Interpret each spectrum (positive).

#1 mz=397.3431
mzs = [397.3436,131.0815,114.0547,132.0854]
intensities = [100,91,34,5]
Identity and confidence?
Ion C23H45N2O3+, likely [M+H]+ of C23H44N2O3; structure open. Observed at 440 s.
Chance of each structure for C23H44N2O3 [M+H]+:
  CCCCCCCCCCCCCCCCCC(=O)NCCN1CCOC1=O (in silico): 0.16
  not listed: 0.84
Fragment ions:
  m/z 397.3436 C23H45N2O3+ precursor
  m/z 131.0815 C5H11N2O2+
  m/z 114.0547 C5H8NO2+

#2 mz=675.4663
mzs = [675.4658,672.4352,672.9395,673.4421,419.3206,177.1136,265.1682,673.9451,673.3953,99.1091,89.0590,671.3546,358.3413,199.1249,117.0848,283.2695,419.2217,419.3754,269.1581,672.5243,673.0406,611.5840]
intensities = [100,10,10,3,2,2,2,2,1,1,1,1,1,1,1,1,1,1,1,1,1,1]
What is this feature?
Tentative composition C34H68NaO11+. A better scan would help confirm this. Observed at 441 s.

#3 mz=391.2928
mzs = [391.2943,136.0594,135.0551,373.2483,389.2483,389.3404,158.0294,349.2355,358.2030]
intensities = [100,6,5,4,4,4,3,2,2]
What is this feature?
Tentative composition C21H40N2NaO3+. This ion alone may not settle the call. Observed at 442 s.
